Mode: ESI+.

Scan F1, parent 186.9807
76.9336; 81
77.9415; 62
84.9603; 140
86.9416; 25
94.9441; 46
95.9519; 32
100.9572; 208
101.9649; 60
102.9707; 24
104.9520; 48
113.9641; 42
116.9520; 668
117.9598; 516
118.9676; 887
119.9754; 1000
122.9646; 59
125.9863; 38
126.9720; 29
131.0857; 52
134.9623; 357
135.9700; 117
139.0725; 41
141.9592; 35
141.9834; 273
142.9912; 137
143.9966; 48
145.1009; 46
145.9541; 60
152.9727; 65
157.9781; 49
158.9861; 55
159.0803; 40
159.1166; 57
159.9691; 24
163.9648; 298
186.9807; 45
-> Reads as inorganic or metal-containing ion. RT 13.1 min.

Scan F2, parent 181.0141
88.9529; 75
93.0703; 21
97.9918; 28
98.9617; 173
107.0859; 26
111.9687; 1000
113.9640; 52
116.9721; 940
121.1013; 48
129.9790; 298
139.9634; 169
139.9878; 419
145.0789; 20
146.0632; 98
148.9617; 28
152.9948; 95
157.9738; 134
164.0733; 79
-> Reads as inorganic or metal-containing ion. RT 13.1 min.

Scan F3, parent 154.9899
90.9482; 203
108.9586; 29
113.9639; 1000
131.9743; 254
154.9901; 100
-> Reads as inorganic or metal-containing ion. RT 13.1 min.

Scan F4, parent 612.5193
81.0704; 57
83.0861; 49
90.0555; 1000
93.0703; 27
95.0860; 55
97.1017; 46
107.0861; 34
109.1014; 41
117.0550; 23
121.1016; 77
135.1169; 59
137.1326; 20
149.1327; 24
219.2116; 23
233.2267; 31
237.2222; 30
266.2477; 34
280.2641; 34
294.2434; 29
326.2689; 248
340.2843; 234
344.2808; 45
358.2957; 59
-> Best ion formula, uncertain: C36H70NO6+. RT 12.7 min.
Annotated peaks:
81.0704 = C6H9+
83.0861 = C6H11+
90.0555 = C3H8NO2+
95.0860 = C7H11+
97.1017 = C7H13+
109.1014 = C8H13+
121.1016 = C9H13+
135.1169 = C10H15+
326.2689 = C19H36NO3+
340.2843 = C20H38NO3+
358.2957 = C20H40NO4+

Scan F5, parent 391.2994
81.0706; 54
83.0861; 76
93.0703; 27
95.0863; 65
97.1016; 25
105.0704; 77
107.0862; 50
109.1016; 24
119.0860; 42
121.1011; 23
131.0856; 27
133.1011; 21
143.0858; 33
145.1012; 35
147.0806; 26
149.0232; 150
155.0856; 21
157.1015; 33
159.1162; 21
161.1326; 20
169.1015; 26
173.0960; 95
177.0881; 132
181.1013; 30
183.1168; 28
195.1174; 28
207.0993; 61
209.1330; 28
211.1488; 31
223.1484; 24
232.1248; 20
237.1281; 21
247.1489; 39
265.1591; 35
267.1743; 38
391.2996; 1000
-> By mass alone: 169.1015 C13H13+, 161.1326 C12H17+, 157.1015 C12H13+, 155.0856 C12H11+, 145.1012 C11H13+, 143.0858 C11H11+, 133.1011 C10H13+, 131.0856 C10H11+, 121.1011 C9H13+, 119.0860 C9H11+, 109.1016 C8H13+, 105.0704 C8H9+, 97.1016 C7H13+, 93.0703 C7H9+. RT 12.5 min.

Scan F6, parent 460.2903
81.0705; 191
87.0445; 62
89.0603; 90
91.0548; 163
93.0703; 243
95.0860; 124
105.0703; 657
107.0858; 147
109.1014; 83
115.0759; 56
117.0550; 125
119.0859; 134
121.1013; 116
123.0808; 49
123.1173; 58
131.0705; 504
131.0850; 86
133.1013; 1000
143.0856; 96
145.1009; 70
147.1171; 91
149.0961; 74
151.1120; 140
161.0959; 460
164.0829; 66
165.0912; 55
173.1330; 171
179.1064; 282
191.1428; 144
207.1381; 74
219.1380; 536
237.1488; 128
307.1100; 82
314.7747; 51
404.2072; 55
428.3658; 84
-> C23H42NO8+; most likely C23H38O8 as [M+NH4]+. No structure assigned. RT 12.6 min.
Annotated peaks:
81.0705 = C6H9+
87.0445 = C4H7O2+
89.0603 = C4H9O2+
91.0548 = C7H7+
93.0703 = C7H9+
95.0860 = C7H11+
105.0703 = C8H9+
107.0858 = C8H11+
109.1014 = C8H13+
115.0759 = C6H11O2+
117.0550 = C5H9O3+
119.0859 = C9H11+
121.1013 = C9H13+
123.0808 = C8H11O+
123.1173 = C9H15+
131.0705 = C6H11O3+
131.0850 = C10H11+
133.1013 = C10H13+
143.0856 = C11H11+
145.1009 = C11H13+
147.1171 = C11H15+
149.0961 = C10H13O+
151.1120 = C10H15O+
161.0959 = C11H13O+
165.0912 = C10H13O2+
173.1330 = C13H17+
179.1064 = C11H15O2+
191.1428 = C13H19O+
207.1381 = C13H19O2+
219.1380 = C14H19O2+
237.1488 = C14H21O3+

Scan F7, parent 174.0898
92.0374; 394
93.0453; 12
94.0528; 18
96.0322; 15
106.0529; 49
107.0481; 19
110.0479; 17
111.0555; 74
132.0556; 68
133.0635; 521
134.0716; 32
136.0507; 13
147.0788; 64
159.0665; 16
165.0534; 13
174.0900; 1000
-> Precursor loses HCN to 147.0788. By mass alone: 134.0716 C7H8N3+, 132.0556 C7H6N3+. RT 12.7 min.

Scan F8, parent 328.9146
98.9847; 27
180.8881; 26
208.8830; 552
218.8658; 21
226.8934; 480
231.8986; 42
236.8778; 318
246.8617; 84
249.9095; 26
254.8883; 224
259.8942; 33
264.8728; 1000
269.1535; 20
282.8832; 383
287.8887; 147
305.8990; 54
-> Reads as inorganic or metal-containing ion. RT 13.1 min.

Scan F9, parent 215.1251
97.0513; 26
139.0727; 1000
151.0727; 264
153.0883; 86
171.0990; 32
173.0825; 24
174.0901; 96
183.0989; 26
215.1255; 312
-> [M+H]+ of C7H14N6O2; a weak lead is 2-N,4-N-bis(methoxymethyl)-1,3,5-triazine-2,4,6-triamine, COCNc1nc(N)nc(NCOC)n1 or something close to it. RT 12.6 min.
Structure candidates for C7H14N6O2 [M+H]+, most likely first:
2-N,2-N-bis(methoxymethyl)-1,3,5-triazine-2,4,6-triamine, COCN(COC)c1nc(N)nc(N)n1 0.30
2-N,4-N-bis(methoxymethyl)-1,3,5-triazine-2,4,6-triamine, COCNc1nc(N)nc(NCOC)n1 0.30
something else 0.40

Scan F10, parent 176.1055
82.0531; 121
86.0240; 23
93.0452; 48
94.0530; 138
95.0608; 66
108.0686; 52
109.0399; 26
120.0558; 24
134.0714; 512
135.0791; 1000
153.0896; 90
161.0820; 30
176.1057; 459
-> By mass alone: 134.0714 C7H8N3+. RT 12.4 min.

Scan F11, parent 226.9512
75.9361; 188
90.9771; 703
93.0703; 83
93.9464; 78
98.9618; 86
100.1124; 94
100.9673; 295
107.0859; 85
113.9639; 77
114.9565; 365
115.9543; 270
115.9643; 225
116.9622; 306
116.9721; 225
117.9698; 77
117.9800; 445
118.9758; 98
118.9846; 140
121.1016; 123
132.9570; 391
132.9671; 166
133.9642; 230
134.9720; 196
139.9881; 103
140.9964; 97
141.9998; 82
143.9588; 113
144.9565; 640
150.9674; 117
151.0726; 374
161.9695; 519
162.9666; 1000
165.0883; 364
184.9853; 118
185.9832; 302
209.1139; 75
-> Reads as inorganic or metal-containing ion. RT 13.1 min.

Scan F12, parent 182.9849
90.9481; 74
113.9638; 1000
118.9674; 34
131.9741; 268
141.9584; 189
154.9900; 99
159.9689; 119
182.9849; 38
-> Reads as inorganic or metal-containing ion. RT 13.1 min.

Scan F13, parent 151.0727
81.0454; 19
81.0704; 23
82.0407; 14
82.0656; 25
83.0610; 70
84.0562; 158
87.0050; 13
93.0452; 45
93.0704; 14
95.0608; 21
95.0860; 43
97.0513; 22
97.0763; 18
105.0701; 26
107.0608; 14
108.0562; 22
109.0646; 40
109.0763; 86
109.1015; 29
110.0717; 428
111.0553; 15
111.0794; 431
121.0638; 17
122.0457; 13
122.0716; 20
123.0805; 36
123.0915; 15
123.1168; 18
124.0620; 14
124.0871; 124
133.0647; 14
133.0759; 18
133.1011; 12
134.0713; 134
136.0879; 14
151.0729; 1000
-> Best ion formula, uncertain: C5H7N6+. May be an in-source fragment. RT 12.4 min.

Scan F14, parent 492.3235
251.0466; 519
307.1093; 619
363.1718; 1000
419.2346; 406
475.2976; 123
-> [M+NH4]+ of C28H43O4P; best candidate, uncertain: bis(2,4-ditert-butylphenyl) hydrogen phosphate, CC(C)(C)c1ccc(OP(=O)(O)Oc2ccc(C(C)(C)C)cc2C(C)(C)C)c(C(C)(C)C)c1. Class: Organic phosphoric acids and derivatives. RT 12.7 min.
Structure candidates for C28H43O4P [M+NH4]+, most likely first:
bis(2,4-ditert-butylphenyl) hydrogen phosphate, CC(C)(C)c1ccc(OP(=O)(O)Oc2ccc(C(C)(C)C)cc2C(C)(C)C)c(C(C)(C)C)c1 0.63
bis(2,6-ditert-butylphenyl) hydrogen phosphate, CC(C)(C)c1cccc(C(C)(C)C)c1OP(=O)(O)Oc1c(C(C)(C)C)cccc1C(C)(C)C 0.04
bis(3,5-ditert-butylphenyl) hydrogen phosphate, CC(C)(C)c1cc(OP(=O)(O)Oc2cc(C(C)(C)C)cc(C(C)(C)C)c2)cc(C(C)(C)C)c1 0.03
something else 0.30
Annotated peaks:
251.0466 = C12H12O4P+
307.1093 = C16H20O4P+ loss of C12H27N
363.1718 = C20H28O4P+ loss of C8H19N
419.2346 = C24H36O4P+ loss of C4H11N
475.2976 = C28H44O4P+ loss of NH3

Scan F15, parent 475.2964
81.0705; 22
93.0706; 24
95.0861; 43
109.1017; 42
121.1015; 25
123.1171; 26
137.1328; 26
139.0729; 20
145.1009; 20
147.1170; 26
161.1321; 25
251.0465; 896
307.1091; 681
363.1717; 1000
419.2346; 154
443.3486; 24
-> [M+H]+ of C28H43O4P; best candidate, uncertain: bis(2,4-ditert-butylphenyl) hydrogen phosphate, CC(C)(C)c1ccc(OP(=O)(O)Oc2ccc(C(C)(C)C)cc2C(C)(C)C)c(C(C)(C)C)c1. Class: Organic phosphoric acids and derivatives. RT 12.7 min.
Structure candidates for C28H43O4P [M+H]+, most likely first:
bis(2,4-ditert-butylphenyl) hydrogen phosphate, CC(C)(C)c1ccc(OP(=O)(O)Oc2ccc(C(C)(C)C)cc2C(C)(C)C)c(C(C)(C)C)c1 0.58
something else 0.42
Annotated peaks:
95.0861 = C7H11+
109.1017 = C8H13+
251.0465 = C12H12O4P+
307.1091 = C16H20O4P+ loss of C12H24
363.1717 = C20H28O4P+ loss of C8H16
419.2346 = C24H36O4P+ loss of C4H8

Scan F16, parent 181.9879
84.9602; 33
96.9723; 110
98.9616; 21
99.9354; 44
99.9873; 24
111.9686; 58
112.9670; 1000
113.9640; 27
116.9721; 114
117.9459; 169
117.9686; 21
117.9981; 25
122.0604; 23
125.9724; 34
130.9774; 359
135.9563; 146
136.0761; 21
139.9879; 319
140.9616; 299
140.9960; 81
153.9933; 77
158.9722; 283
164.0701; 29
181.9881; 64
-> Reads as inorganic or metal-containing ion. RT 13.1 min.

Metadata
Source given for the study: environmental samples
MS platform: Q Exactive
Preparation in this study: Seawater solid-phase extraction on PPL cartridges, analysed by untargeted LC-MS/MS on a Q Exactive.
Extract: PPL solid-phase extraction
Material: coastal sea water DOM
Dataset: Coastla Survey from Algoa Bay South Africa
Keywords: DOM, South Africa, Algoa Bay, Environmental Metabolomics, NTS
